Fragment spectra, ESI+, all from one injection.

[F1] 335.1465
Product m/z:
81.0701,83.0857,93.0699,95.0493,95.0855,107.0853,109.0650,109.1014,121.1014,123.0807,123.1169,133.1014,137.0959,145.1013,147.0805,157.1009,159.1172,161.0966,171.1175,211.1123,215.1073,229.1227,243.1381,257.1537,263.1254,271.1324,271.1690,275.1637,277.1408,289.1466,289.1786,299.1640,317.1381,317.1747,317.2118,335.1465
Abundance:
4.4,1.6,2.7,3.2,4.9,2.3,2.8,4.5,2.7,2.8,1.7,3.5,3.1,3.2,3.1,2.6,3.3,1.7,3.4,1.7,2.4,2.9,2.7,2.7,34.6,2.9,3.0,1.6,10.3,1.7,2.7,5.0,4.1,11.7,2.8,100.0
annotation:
C6H9+,C6H11+,C7H9+,C6H7O+,C7H11+,C8H11+,C7H9O+,C8H13+,C9H13+,C8H11O+,C9H15+,C10H13+,C9H13O+,C11H13+,C10H11O+,C12H13+,C12H15+,C11H13O+,C13H15+,C15H15O+,C14H15O2+,C15H17O2+,C16H19O2+,-,C13H20NaO4+,-,-,-,C14H22NaO4+,-,-,-,-,-,-,precursor
ID: Best ion formula, uncertain: C16H24NaO6+. Estimated probability 0.89. Retention time: 6.9 min.

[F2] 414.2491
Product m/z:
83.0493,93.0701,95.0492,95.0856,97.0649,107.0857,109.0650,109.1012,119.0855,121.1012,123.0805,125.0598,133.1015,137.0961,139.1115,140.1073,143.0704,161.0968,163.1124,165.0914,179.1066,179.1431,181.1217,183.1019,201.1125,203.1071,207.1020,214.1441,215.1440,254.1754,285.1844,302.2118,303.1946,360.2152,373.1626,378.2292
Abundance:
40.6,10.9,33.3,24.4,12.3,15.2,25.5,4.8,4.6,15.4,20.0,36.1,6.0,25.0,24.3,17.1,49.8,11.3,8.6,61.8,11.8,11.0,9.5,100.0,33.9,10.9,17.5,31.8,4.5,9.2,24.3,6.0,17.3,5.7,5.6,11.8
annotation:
C5H7O+,C7H9+,C6H7O+,C7H11+,C6H9O+,C8H11+,C7H9O+,C8H13+,C9H11+,C9H13+,C8H11O+,C7H9O2+,C10H13+,C9H13O+,C9H15O+,C8H14NO+,C7H11O3+,C11H13O+,C11H15O+,C10H13O2+,C11H15O2+,C12H19O+,C11H17O2+,C10H15O3+,C10H17O4+,C13H15O2+,C12H15O3+,C11H20NO3+,C15H19O+,C14H24NO3+,C19H25O2+,C19H28NO2+,-,-,-,C21H32NO5+
ID: C21H36NO7+; most likely C21H35NO7 as [M+H]+. No structure assigned. Estimated probability 0.90. Retention time: 7.0 min.

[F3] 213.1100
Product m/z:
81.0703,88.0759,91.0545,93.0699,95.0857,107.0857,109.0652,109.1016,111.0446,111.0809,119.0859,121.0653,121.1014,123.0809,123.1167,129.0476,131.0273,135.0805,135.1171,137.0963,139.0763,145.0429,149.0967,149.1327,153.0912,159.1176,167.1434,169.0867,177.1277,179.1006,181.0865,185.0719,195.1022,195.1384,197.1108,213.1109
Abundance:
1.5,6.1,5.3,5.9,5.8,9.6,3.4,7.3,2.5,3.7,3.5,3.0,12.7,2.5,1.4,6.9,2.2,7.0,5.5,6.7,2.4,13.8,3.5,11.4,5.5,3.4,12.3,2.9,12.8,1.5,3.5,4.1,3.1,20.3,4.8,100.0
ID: Best ion formula, uncertain: C9H18NaO4+. A better scan would help confirm this. Retention time: 7.0 min.

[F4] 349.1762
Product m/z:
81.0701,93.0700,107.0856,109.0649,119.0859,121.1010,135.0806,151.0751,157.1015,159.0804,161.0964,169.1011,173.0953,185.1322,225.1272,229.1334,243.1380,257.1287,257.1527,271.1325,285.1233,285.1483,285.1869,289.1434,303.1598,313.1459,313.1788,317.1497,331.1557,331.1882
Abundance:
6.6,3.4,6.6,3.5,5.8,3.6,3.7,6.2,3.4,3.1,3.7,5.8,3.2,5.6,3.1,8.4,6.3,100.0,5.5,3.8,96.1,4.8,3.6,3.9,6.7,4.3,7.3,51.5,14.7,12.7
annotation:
C6H9+,-,C8H11+,-,C9H11+,-,-,C9H11O2+,-,-,-,C13H13+,-,C14H17+,-,C14H17N2O+,C16H19O2+,C15H17N2O2+,-,-,C16H17N2O3+,-,-,-,-,-,-,C17H21N2O4+,-,-
ID: C18H25N2O5+; most likely C18H24N2O5 as [M+H]+. No structure assigned. Estimated probability 0.88. Retention time: 7.0 min.

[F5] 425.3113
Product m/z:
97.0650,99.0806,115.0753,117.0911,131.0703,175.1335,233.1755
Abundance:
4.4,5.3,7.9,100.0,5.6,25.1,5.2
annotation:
C6H9O+,C6H11O+,C6H11O2+,C6H13O2+,C6H11O3+,C9H19O3+,C12H25O4+
ID: [M+H]+ of C21H44O8; best candidate, uncertain: PPG (7), CC(O)COC(C)COC(C)COC(C)COC(C)COC(C)COC(C)CO. Class: Organooxygen compounds. Estimated probability 0.67. Retention time: 7.0 min.
Chance of each structure for C21H44O8 [M+H]+: PPG (7), CC(O)COC(C)COC(C)COC(C)COC(C)COC(C)COC(C)CO (0.67) | CC(O)COCC(C)OCC(C)OCC(C)OCC(C)OCC(C)OCC(C)O (0.07) | OCCCOCCCOCCCOCCCOCCCOCCCOCCCO (0.06) | something else (0.20)

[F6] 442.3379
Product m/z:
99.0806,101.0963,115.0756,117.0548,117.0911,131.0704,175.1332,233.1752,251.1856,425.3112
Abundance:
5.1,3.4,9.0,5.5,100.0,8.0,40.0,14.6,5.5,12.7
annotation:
C6H11O+,-,C6H11O2+,C5H9O3+,C6H13O2+,C6H11O3+,C9H19O3+,C12H25O4+,C12H27O5+,C21H45O8+
ID: [M+NH4]+ of C21H44O8, probably PPG (7), CC(O)COC(C)COC(C)COC(C)COC(C)COC(C)COC(C)CO. Estimated probability 0.76. Retention time: 7.1 min.
Chance of each structure for C21H44O8 [M+NH4]+: PPG (7), CC(O)COC(C)COC(C)COC(C)COC(C)COC(C)COC(C)CO (0.76) | CC(O)COCC(C)OCC(C)OCC(C)OCC(C)OCC(C)OCC(C)O (0.04) | something else (0.20)

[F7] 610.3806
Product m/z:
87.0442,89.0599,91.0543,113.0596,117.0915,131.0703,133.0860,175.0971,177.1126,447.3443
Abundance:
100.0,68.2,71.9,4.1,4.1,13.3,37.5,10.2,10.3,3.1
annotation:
C4H7O2+,C4H9O2+ (piece *CCOCCO),C7H7+ benzyl/tropylium,C6H9O2+,C6H13O2+,C6H11O3+,C6H13O3+ (piece *CCOCCOCCO),C8H15O4+,C8H17O4+ (piece *CCOCCOCCOCCO),-
ID: [M+NH4]+ of C29H52O12, probably OCCOCCOCCOCCOCCOCCOCCOCCOCCOCCOCCOCc1ccccc1. Estimated probability 0.73. Retention time: 7.1 min.
Chance of each structure for C29H52O12 [M+NH4]+: OCCOCCOCCOCCOCCOCCOCCOCCOCCOCCOCCOCc1ccccc1 (0.73) | something else (0.27)

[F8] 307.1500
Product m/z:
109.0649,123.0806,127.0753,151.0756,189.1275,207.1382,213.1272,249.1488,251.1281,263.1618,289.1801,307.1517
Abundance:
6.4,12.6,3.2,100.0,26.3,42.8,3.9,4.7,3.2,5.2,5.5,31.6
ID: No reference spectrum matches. Formula: undetermined. By mass alone: 151.0756 C9H11O2+, 123.0806 C8H11O+, 109.0649 C7H9O+. Retention time: 7.1 min.

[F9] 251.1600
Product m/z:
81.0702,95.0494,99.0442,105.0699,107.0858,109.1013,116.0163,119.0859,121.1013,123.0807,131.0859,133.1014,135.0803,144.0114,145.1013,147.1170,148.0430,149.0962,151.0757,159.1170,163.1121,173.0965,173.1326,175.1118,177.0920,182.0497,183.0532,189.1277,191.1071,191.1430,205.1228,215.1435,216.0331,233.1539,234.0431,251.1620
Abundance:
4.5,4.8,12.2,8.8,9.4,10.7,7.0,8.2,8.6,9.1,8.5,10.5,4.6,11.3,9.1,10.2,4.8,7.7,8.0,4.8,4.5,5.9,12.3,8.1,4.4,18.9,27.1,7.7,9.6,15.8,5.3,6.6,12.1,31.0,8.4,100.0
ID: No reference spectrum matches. Formula: undetermined. By mass alone: 131.0859 C10H11+, 119.0859 C9H11+, 109.1013 C8H13+, 99.0442 C5H7O2+. Retention time: 7.1 min.

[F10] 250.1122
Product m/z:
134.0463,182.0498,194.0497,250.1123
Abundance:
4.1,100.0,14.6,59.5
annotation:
C5H4N5+,C6H8N5S+,C7H8N5S+,precursor
ID: [M+H]+ of C11H15N5S; best candidate, uncertain: N-(3-methylbut-2-enyl)-2-methylsulfanyl-7H-purin-6-amine, CSc1nc(NCC=C(C)C)c2[nH]cnc2n1. Estimated probability 0.61. Retention time: 7.1 min.
Chance of each structure for C11H15N5S [M+H]+: N-(3-methylbut-2-enyl)-2-methylsulfanyl-7H-purin-6-amine, CSc1nc(NCC=C(C)C)c2[nH]cnc2n1 (0.61) | something else (0.39)

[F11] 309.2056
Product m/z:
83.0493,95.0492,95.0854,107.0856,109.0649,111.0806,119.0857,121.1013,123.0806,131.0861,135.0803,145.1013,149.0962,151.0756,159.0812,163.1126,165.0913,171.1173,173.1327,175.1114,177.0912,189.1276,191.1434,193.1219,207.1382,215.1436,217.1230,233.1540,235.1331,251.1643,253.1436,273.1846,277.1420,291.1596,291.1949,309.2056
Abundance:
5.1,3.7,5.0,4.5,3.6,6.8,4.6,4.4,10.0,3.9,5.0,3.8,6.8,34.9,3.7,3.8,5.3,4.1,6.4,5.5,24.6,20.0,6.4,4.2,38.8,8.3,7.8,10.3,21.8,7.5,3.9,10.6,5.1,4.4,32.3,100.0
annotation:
C5H7O+,C6H7O+,C7H11+,C8H11+,C7H9O+,C7H11O+,C9H11+,C9H13+,C8H11O+,C10H11+,C9H11O+,C11H13+,C10H13O+,C9H11O2+,C11H11O+,C11H15O+,C10H13O2+,-,C13H17+,C12H15O+,C11H13O2+,C13H17O+,C13H19O+,C12H17O2+,C13H19O2+,C15H19O+,-,C15H21O2+,C14H19O3+,C15H23O3+,C14H21O4+,C18H25O2+,-,-,C18H27O3+,precursor
ID: Ion formula C18H29O4+; adduct and structure open. A better scan would help confirm this. Estimated probability 0.94. Retention time: 7.2 min.

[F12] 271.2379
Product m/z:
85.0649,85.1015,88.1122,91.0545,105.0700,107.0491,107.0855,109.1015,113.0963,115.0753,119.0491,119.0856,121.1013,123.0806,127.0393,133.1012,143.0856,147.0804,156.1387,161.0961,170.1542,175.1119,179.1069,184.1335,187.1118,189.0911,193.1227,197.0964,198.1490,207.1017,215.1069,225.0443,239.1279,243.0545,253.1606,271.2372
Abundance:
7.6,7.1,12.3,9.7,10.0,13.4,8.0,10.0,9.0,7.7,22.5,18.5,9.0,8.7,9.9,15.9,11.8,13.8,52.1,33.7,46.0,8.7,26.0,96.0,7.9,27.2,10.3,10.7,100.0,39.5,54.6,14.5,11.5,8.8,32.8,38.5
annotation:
C5H9O+,C6H13+,C5H14N+,C7H7+,C8H9+,C7H7O+,C8H11+,C8H13+,C7H13O+,C6H11O2+,C8H7O+,C9H11+,C9H13+,C8H11O+,-,C10H13+,C11H11+,C10H11O+,C9H18NO+,-,C10H20NO+,-,-,C10H18NO2+,-,-,-,-,C11H20NO2+,-,-,-,-,-,-,precursor
ID: C15H31N2O2+; most likely C15H30N2O2 as [M+H]+. No structure assigned. A better scan would help confirm this. Estimated probability 0.91. Retention time: 7.3 min.
Chance of each structure for C15H30N2O2 [M+H]+: CCCCCNC(=O)CCCCC(=O)NCCCC (in silico) (0.13) | something else (0.87)

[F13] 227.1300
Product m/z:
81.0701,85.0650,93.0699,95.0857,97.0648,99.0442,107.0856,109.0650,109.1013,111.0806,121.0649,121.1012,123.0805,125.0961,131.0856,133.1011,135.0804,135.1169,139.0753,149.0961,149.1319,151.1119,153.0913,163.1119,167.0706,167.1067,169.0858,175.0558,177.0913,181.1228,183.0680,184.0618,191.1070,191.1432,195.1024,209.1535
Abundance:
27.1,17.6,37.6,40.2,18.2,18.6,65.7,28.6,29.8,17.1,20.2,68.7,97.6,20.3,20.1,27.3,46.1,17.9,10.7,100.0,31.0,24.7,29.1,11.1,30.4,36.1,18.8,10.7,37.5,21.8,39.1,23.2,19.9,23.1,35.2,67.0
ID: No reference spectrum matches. Formula: undetermined. By mass alone: 167.0706 C9H11O3+, 163.1119 C11H15O+, 153.0913 C9H13O2+, 151.1119 C10H15O+, 149.0961 C10H13O+, 135.1169 C10H15+, 133.1011 C10H13+, 121.1012 C9H13+, 109.1013 C8H13+, 109.0650 C7H9O+, 107.0856 C8H11+, 95.0857 C7H11+, 93.0699 C7H9+, 81.0701 C6H9+. Retention time: 7.3 min.

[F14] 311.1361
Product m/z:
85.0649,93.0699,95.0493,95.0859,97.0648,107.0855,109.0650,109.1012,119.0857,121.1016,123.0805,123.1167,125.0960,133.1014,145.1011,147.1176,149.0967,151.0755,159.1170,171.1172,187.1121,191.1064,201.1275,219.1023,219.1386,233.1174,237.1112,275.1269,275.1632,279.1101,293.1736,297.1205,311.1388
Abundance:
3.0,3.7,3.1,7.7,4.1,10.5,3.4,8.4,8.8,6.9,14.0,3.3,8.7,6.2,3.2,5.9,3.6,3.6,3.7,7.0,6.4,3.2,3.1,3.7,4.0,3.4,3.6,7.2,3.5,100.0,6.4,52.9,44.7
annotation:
-,-,-,C7H11+,C6H9O+,C8H11+,-,C8H13+,C9H11+,C9H13+,C8H11O+,-,C8H13O+,C10H13+,-,C11H15+,-,-,-,C13H15+,C13H15O+,-,-,-,C14H19O2+,-,-,-,-,C15H16N2NaO2+,-,C15H18N2NaO3+,precursor
ID: C16H20N2NaO3+; most likely C16H20N2O3 as [M+Na]+. No structure assigned. This ion alone may not settle the call. Estimated probability 0.82. Retention time: 7.3 min.

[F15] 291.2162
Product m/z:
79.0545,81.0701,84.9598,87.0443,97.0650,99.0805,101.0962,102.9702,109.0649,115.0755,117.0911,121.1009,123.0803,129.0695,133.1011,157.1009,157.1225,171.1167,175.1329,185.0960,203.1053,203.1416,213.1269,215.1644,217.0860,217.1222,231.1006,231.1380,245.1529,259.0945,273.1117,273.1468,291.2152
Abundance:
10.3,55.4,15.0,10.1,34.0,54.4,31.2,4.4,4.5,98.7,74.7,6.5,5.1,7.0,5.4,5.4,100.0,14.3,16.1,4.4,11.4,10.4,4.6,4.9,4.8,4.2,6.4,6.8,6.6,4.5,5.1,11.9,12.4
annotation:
C6H7+,C6H9+,-,C4H7O2+,C6H9O+,C6H11O+,C6H13O+,-,C7H9O+,C6H11O2+,C6H13O2+,C9H13+,C8H11O+,C10H9+,C10H13+,C12H13+,C9H17O2+,-,C9H19O3+,-,-,-,-,C12H23O3+,-,-,-,-,-,-,-,-,precursor
ID: C15H31O5+; most likely C15H30O5 as [M+H]+. No structure assigned. Estimated probability 0.82. Retention time: 7.3 min.

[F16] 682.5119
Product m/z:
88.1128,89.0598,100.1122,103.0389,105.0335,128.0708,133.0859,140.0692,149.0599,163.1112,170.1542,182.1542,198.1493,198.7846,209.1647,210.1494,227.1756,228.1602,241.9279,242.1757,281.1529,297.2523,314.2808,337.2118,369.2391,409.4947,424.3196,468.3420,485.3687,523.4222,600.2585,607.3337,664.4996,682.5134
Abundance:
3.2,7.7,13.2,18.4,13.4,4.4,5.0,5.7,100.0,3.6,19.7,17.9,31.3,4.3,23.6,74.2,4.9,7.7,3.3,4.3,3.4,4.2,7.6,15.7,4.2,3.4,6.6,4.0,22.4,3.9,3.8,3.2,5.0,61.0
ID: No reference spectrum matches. Formula: undetermined. By mass alone: 170.1542 C10H20NO+, 133.0859 C6H13O3+, 103.0389 C4H7O3+, 100.1122 C6H14N+, 89.0598 C4H9O2+. Retention time: 7.4 min.

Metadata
Source: Pseudo-nitzschia subpacifica
Instrument: Q-Exactive
Study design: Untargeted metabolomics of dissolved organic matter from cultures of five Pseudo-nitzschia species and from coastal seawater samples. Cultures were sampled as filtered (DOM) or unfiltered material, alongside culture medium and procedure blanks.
Sample metadata: material: culture dissolved organic matter; extract: filtered (DOM)
Title: Pseudonitzschia Metabolomes
Tags: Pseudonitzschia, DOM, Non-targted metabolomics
